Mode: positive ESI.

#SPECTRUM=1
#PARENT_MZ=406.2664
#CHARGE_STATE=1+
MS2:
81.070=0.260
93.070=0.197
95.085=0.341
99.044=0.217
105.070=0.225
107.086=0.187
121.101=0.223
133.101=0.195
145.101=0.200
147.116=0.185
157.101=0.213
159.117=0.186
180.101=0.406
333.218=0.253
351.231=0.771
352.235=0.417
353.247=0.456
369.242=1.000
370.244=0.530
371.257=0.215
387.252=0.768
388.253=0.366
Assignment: Likely formula C24H36O5 ([M+H]+, ion C24H37O5+). Likely class: Steroids and steroid derivatives. What was isolated is the M+1 isotope of that ion. RT = 4.1 min

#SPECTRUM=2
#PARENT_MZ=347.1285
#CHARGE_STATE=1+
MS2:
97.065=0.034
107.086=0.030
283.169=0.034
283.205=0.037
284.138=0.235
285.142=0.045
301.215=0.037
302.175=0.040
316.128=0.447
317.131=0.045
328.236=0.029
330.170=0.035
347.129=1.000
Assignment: Low-mass fragments fit 107.086 C8H11+, 97.065 C6H9O+. Formula: undetermined. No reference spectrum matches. RT = 4.1 min

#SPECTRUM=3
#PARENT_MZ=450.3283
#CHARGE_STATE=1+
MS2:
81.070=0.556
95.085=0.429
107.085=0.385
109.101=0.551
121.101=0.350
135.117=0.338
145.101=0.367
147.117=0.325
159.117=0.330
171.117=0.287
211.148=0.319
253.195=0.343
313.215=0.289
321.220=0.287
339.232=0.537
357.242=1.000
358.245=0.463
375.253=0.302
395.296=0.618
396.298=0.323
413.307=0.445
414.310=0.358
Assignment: Composition C27H45O5+; not identified further. What was isolated is the M+1 isotope of that ion. RT = 4.2 min

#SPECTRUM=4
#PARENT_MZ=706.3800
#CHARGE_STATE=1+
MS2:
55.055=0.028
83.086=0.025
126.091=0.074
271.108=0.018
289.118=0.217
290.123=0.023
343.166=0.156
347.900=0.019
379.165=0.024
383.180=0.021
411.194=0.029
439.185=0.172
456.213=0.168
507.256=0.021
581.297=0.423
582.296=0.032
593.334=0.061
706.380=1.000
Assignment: Low-mass fragments fit 126.091 C7H12NO+, 83.086 C6H11+, 55.055 C4H7+. Formula: undetermined. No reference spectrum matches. RT = 4.2 min

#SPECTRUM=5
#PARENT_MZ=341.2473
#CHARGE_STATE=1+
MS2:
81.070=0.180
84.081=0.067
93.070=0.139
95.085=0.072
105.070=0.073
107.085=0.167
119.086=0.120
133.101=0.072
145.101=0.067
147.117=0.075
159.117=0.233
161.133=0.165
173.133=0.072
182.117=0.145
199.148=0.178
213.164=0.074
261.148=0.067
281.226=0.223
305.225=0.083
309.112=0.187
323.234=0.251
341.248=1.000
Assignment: Precursor loses C2H4O2 to 281.226. Low-mass fragments fit 173.133 C13H17+, 161.133 C12H17+, 159.117 C12H15+, 147.117 C11H15+, 145.101 C11H13+, 133.101 C10H13+, 119.086 C9H11+, 107.085 C8H11+, 105.070 C8H9+, 95.085 C7H11+, 93.070 C7H9+, 84.081 C5H10N+, 81.070 C6H9+. Formula: undetermined. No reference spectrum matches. RT = 4.1 min

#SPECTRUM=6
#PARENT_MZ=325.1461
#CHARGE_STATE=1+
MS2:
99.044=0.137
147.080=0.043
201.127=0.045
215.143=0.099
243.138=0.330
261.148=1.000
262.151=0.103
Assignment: Candidate ion formulas, none certain: C17H25O4S+, score 0.54. If right, neutral C17H24O4S, [M+H]+. Under C17H25O4S+: main product ions: 261.148 C16H21O3+, 243.138 C16H19O2+, 215.143 C15H19O+, 201.127 C14H17O+, 147.080 C10H11O+, 99.044 C5H7O2+. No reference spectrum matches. RT = 4.1 min

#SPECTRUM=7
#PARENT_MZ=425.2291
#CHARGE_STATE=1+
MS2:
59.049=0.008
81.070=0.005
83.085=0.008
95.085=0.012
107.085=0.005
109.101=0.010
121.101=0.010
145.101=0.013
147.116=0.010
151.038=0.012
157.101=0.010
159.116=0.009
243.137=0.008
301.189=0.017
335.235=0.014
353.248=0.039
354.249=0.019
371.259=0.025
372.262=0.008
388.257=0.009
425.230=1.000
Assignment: [M+Na]+ of C24H34O5; a weak lead is Dehydrocholic acid, CC(CCC(=O)O)C1CCC2C3C(=O)CC4CC(=O)CCC4(C)C3CC(=O)C12C or something close to it. RT = 4.1 min.
Chance of each structure for C24H34O5 [M+Na]+: Dehydrocholic acid, CC(CCC(=O)O)C1CCC2C3C(=O)CC4CC(=O)CCC4(C)C3CC(=O)C12C 11%; Telocinobufagin, CC12CCC(O)CC1(O)CCC1C2CCC2(C)C(c3ccc(=O)oc3)CCC12O 8%; Gamabufotalin, CC12CCC(O)CC1CCC1C2C(O)CC2(C)C(c3ccc(=O)oc3)CCC12O 8%; 12alpha-hydroxybufalin, CC12CCC(O)CC1CCC1C2CC(O)C2(C)C(c3ccc(=O)oc3)CCC12O 6%; Bufogenin B, CC12CCC(O)CC1CCC1C2CCC2(C)C(c3ccc(=O)oc3)C(O)CC12O 5%; something else 62%
Annotated peaks: 425.230 C24H34NaO5+ (precursor); 243.137 C16H19O2+ (loss of C8H15NaO3); 159.116 C12H15+; 157.101 C12H13+; 151.038 C8H7O3+; 147.116 C11H15+; 145.101 C11H13+; 121.101 C9H13+; 109.101 C8H13+; 107.085 C8H11+; 95.085 C7H11+; 83.085 C6H11+; 81.070 C6H9+; 59.049 C3H7O+

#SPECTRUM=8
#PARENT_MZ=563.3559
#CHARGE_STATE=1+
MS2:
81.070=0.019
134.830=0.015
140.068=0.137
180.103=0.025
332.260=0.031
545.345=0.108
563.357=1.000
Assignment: Tentative composition C30H52NaO8+. A better scan would help confirm this. RT = 4.2 min

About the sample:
Source: Rattus norvegicus
MS platform: maXis
Preparation in this study: Fecal pellets (50 mg) extracted in 50% MeOH with bead homogenization, lyophilized and resuspended. Kinetex C18 UHPLC with a water/acetonitrile formic acid gradient, positive ESI, data-dependent MS/MS.
Sample: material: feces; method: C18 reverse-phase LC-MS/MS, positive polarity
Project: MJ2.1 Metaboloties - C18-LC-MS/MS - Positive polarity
Keywords: MJ2.1 metabolites
